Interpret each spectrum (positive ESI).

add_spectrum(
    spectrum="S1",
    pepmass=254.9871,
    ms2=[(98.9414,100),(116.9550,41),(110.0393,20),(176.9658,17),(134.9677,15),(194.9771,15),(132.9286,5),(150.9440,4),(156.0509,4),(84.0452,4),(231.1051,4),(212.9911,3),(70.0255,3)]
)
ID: Reads as inorganic or metal-containing ion. Eluted at 3.1 min.

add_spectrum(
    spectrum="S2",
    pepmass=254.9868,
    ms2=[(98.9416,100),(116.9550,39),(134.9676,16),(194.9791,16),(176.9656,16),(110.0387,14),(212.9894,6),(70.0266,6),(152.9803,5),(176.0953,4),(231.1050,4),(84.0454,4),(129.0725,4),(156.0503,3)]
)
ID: Reads as inorganic or metal-containing ion. Eluted at 3.6 min.

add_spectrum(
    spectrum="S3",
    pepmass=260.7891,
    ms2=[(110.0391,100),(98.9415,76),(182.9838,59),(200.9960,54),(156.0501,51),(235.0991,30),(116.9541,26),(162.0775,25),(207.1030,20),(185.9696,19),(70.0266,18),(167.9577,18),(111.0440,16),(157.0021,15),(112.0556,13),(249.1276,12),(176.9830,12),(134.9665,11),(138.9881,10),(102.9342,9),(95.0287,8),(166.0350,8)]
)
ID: No formula scored well. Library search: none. Eluted at 3.4 min.

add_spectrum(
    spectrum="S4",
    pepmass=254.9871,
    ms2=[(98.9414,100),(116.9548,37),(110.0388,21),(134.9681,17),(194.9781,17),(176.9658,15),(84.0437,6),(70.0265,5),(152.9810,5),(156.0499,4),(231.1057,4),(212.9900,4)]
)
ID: Reads as inorganic or metal-containing ion. Eluted at 3.1 min.

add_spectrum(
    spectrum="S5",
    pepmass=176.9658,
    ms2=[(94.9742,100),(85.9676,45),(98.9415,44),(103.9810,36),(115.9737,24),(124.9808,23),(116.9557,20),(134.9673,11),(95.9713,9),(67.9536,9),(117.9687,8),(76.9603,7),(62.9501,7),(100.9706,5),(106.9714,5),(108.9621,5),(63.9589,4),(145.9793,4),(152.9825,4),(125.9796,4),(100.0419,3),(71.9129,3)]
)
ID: Reads as inorganic or metal-containing ion. Eluted at 3.3 min.

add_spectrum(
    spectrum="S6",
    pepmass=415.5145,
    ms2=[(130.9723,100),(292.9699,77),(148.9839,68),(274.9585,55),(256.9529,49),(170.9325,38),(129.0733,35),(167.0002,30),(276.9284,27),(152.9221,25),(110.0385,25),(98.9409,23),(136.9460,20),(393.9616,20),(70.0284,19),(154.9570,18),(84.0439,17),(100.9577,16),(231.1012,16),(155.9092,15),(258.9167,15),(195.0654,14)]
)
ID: Reads as inorganic or metal-containing ion. Eluted at 3.4 min.

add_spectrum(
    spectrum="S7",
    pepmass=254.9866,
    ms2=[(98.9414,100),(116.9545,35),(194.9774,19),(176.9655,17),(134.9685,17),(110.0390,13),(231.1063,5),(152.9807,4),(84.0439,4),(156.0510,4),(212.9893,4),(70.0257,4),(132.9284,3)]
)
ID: Reads as inorganic or metal-containing ion. Eluted at 3.0 min.

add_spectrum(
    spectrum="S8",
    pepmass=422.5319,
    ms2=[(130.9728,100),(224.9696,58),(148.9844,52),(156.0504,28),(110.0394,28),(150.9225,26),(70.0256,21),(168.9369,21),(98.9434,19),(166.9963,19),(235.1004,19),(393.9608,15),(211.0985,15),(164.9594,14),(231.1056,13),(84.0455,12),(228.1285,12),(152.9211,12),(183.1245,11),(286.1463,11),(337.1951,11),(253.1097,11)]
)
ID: Reads as inorganic or metal-containing ion. This scan alone may not settle the call. Eluted at 3.0 min.

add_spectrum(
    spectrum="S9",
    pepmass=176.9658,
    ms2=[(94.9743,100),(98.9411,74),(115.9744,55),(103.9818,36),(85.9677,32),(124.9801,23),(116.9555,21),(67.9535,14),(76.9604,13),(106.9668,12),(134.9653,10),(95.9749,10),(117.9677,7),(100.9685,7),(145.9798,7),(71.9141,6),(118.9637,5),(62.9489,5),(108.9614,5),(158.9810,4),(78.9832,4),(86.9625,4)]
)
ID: Reads as inorganic or metal-containing ion. Eluted at 3.3 min.

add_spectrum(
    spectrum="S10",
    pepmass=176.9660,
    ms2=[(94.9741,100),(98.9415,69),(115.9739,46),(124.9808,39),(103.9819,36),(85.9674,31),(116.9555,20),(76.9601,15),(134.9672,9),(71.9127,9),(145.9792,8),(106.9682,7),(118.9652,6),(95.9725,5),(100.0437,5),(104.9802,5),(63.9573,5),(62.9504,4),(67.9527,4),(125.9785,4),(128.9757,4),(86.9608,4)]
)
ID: Reads as inorganic or metal-containing ion. Eluted at 3.3 min.

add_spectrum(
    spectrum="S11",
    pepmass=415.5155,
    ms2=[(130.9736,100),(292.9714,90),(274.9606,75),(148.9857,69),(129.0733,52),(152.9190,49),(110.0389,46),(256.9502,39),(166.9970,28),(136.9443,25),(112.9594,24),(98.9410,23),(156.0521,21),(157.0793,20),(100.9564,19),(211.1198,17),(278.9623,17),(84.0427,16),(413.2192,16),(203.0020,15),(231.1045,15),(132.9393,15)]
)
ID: Reads as inorganic or metal-containing ion. Eluted at 3.4 min.

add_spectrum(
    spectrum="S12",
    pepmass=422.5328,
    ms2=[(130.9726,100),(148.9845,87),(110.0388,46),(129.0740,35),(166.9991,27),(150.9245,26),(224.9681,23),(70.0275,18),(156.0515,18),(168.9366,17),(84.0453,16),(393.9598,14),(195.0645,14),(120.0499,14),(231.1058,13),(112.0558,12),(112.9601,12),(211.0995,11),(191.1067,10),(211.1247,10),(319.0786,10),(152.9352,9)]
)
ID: Reads as inorganic or metal-containing ion. This scan alone may not settle the call. Eluted at 3.6 min.

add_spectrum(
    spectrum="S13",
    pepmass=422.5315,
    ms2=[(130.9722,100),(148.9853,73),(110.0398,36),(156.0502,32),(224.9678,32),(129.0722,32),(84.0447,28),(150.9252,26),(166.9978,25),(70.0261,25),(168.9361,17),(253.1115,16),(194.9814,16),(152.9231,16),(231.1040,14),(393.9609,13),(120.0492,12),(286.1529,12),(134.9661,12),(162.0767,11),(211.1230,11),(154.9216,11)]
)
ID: Reads as inorganic or metal-containing ion. This scan alone may not settle the call. Eluted at 3.5 min.

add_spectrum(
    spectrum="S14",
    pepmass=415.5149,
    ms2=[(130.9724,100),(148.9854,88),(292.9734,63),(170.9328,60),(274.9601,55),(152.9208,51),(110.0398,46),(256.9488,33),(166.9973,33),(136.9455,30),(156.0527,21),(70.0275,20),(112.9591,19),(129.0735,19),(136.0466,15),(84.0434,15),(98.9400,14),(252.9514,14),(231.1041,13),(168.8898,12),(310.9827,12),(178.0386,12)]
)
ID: Reads as inorganic or metal-containing ion. Eluted at 3.4 min.

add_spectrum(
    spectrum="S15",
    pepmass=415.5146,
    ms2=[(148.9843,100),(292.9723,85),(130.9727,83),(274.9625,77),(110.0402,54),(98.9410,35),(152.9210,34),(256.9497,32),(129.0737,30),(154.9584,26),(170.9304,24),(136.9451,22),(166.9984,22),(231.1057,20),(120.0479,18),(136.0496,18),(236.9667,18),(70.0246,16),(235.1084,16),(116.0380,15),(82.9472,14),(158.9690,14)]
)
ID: Reads as inorganic or metal-containing ion. Eluted at 3.5 min.

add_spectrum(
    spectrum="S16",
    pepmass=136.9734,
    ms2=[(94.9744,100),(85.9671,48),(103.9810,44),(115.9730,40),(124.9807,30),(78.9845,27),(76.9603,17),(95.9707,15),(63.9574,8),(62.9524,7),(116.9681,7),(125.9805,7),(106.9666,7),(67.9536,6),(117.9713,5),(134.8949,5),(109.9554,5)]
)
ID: Reads as inorganic or metal-containing ion. Eluted at 3.5 min.

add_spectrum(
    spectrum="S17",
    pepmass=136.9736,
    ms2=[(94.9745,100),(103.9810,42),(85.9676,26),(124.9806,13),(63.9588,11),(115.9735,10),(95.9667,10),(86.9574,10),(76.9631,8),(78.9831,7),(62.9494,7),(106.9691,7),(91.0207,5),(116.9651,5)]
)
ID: Reads as inorganic or metal-containing ion. Eluted at 3.4 min.

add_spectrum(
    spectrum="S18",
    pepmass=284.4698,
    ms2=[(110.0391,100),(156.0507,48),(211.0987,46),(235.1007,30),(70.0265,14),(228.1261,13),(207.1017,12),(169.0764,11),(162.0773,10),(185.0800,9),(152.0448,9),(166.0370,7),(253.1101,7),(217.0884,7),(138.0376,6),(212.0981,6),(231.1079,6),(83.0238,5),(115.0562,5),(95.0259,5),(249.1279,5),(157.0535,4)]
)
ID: No formula scored well. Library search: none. Eluted at 3.0 min.

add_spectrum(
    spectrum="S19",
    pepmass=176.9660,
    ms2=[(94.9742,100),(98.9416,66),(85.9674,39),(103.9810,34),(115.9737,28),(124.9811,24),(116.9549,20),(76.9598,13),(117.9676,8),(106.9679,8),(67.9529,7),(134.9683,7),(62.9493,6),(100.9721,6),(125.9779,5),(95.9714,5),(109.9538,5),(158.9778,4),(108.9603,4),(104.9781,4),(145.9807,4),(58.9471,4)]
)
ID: Reads as inorganic or metal-containing ion. Eluted at 3.4 min.

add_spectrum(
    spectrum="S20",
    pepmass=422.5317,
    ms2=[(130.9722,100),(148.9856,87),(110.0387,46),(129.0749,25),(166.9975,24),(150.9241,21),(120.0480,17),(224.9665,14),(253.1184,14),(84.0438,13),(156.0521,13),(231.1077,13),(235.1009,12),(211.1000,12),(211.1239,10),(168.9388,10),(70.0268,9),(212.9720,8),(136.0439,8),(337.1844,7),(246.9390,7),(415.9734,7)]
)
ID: Reads as inorganic or metal-containing ion. This scan alone may not settle the call. Eluted at 3.6 min.

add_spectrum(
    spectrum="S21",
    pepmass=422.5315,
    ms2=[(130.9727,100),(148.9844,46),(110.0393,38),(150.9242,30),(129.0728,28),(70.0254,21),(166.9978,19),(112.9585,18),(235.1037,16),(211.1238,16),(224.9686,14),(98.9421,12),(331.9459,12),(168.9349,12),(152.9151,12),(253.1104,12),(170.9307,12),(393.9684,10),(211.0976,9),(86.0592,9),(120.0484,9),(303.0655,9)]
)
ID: Reads as inorganic or metal-containing ion. This scan alone may not settle the call. Eluted at 3.5 min.

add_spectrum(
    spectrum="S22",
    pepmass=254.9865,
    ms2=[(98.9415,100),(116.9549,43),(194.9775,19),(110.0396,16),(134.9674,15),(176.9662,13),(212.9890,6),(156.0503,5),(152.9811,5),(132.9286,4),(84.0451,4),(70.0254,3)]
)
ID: Reads as inorganic or metal-containing ion. Eluted at 3.1 min.

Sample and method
Acquired on: impact HD
Run details: run type: blank
Title: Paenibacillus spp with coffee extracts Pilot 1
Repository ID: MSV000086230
